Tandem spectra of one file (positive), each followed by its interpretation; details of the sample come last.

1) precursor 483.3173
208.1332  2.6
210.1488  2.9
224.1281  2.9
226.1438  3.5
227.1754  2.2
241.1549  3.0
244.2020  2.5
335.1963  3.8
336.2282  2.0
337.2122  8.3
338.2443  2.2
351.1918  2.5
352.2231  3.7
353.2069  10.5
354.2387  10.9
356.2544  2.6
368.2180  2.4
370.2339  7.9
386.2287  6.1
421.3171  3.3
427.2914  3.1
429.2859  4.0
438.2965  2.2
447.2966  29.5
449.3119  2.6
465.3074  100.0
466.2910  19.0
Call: No confident match or formula. Retention 38.1 min.

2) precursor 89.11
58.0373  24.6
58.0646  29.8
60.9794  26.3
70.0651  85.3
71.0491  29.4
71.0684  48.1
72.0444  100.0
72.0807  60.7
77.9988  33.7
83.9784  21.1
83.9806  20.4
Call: No annotation. Retention 38.2 min.

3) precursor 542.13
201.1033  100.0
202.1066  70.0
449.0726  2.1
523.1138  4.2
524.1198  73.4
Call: No annotation. Retention 38.4 min.

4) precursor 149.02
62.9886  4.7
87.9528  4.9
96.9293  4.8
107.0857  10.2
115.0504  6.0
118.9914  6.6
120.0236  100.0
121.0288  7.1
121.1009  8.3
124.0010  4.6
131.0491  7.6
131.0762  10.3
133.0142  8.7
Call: Not annotated. Retention 38.7 min.

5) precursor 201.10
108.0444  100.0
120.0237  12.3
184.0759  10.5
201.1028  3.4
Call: No confident match or formula. Retention 39.8 min.

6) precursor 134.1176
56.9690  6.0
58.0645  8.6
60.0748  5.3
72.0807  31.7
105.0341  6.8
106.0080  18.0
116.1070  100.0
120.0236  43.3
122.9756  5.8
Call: Not annotated. Retention 39.9 min.

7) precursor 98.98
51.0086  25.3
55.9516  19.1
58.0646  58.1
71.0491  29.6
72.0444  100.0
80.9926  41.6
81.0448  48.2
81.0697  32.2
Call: Unknown. Retention 40.1 min.

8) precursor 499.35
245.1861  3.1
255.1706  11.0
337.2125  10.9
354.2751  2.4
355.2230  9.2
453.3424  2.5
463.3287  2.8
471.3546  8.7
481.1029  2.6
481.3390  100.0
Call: Unknown. Retention 40.3 min.

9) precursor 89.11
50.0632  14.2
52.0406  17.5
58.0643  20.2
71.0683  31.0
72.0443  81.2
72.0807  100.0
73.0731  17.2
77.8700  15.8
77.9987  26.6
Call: Not annotated. Retention 40.3 min.

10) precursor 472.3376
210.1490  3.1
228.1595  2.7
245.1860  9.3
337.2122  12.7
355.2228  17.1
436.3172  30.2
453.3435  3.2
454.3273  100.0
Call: No annotation. Retention 40.4 min.

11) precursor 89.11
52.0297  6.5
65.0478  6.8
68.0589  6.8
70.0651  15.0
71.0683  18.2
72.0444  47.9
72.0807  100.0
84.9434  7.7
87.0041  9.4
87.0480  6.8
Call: Unassigned. Retention 41.4 min.

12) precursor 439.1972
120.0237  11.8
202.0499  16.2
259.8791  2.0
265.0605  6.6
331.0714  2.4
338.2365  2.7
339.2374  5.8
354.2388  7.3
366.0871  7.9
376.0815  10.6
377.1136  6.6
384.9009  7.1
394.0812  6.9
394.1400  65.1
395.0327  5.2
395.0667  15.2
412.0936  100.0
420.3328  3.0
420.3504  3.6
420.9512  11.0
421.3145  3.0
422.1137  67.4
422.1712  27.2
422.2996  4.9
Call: Unassigned. Retention 41.6 min.

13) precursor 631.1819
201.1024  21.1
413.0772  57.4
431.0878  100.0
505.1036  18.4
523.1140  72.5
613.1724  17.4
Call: No confident match or formula. Retention 41.9 min.

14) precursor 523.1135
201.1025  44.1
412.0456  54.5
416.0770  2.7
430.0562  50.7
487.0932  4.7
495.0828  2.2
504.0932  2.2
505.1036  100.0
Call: No annotation. Retention 42.0 min.

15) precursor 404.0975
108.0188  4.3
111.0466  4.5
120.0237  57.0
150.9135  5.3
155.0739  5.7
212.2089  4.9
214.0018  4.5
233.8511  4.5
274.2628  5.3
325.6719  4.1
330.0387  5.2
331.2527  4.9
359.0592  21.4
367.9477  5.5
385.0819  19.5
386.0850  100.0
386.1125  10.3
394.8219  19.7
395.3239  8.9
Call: No annotation. Retention 42.2 min.

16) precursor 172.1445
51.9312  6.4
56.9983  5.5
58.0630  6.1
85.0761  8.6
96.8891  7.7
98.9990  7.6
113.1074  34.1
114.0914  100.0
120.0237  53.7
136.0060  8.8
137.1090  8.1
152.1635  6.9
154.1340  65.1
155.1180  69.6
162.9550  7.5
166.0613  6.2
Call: Unassigned. Retention 42.9 min.

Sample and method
Source given for the study: environmental samples
Instrument: LTQ Orbitrap Velos Pro
Study design: Stream water from hydraulic-fracturing-impacted and unimpacted streams was amended with the biocide DBNPA and incubated in microcosms. The study looks for DBNPA degradation products and brominated by-products over time in biotic and abiotic microcosms.
Microcosm type: biotic
Setting: Laurel stream
Treatment: DBNPA biocide
Time: day 28
Health: hydraulic fracturing impacted
Material: stream water
Dataset: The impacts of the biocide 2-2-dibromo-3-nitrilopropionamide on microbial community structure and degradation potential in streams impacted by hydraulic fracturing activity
